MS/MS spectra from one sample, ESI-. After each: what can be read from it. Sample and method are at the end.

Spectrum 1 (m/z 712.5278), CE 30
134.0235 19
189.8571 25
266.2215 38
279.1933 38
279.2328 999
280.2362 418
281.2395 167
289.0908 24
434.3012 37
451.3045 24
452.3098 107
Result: C40H75NO7P-; most likely C40H76NO7P as [M-H]-. No structure assigned. Likely class: Glycerophospholipids. RT 14.5 min.

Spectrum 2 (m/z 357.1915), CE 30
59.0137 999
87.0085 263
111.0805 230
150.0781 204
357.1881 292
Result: Fragments: 111.0805 C7H11O-, 87.0085 C3H3O3-, 59.0137 C2H3O2-. Ion formula probably C18H29O7-. The spectrum may be mixed. RT 14.6 min.

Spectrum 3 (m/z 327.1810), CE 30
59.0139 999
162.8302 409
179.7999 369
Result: Ion formula probably C17H27O6-. The spectrum may be mixed. RT 14.5 min.

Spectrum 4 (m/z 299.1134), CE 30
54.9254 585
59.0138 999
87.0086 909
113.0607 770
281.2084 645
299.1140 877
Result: Ion formula C14H19O7-; adduct and structure open. This scan alone may not settle the call. The spectrum may be mixed. RT 14.6 min.

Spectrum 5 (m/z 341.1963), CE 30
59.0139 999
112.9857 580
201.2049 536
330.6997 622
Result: Ion formula probably C18H29O6-. The spectrum may be mixed. RT 14.6 min.

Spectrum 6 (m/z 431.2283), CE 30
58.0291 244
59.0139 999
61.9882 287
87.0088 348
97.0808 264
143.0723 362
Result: Ion formula C21H35O9-; adduct and structure open. This scan alone may not settle the call. RT 14.5 min.

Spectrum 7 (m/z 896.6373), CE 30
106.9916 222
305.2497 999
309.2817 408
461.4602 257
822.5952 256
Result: Ion formula probably C50H91NO10P-. Likely class: Glycerophospholipids. RT 14.6 min.

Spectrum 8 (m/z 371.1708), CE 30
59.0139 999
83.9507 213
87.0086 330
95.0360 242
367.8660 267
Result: Ion formula probably C18H27O8-. The spectrum may be mixed. RT 14.5 min.

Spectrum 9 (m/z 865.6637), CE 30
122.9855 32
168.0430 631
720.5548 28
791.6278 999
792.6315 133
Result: A weak lead: SM 39:0;O4, C44H91N2O8P, [M+CH3COO]-. RT 14.6 min.

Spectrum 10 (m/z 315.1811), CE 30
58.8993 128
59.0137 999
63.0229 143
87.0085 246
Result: Ion formula probably C16H27O6-. The spectrum may be mixed. RT 14.6 min.

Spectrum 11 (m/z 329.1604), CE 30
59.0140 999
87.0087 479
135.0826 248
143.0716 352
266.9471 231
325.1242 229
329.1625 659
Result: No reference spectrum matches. Candidate ion formulas, none certain: C16H25O7-, score 0.72. RT 14.5 min.

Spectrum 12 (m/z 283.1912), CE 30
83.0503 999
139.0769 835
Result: Ion formula probably C16H27O4-. This scan alone may not settle the call. The spectrum may be mixed. RT 14.6 min.

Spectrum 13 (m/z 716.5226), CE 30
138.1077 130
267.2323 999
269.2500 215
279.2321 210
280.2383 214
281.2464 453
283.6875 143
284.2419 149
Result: A weak lead: PE 34:1, C39H76NO8P, [M-H]-. RT 14.6 min.

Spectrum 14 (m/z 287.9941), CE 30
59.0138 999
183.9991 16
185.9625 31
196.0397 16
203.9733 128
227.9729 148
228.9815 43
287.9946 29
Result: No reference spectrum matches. Candidate ion formulas, none certain: C8H8N3O5P2-, score 0.69. Top candidate: [M-H]- of C8H9N3O5P2. If C8H8N3O5P2-: assigned ions: 227.9729 C6H4N3O3P2-, 203.9733 C4H4N3O3P2-, 59.0138 C2H3O2-. Neutral losses: C2H4O2 to 227.9729. RT 14.5 min.

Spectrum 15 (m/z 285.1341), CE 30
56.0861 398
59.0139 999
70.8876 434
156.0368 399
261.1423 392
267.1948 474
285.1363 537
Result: Ion formula C14H21O6-; adduct and structure open. This scan alone may not settle the call. The spectrum may be mixed. RT 14.6 min.

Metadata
Source: Caenorhabditis elegans
Instrument: Thermo Orbitrap ID-X Tribrid
Study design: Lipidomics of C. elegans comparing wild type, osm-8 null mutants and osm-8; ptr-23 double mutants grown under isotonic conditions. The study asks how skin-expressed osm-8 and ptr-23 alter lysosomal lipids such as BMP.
This injection: method: negative mode lipidomics, C18; time: day 1 adult; medium: NGM plates with OP50, 51 mM NaCl; material: whole worms (day 1 adults); genotype: wild type
Title: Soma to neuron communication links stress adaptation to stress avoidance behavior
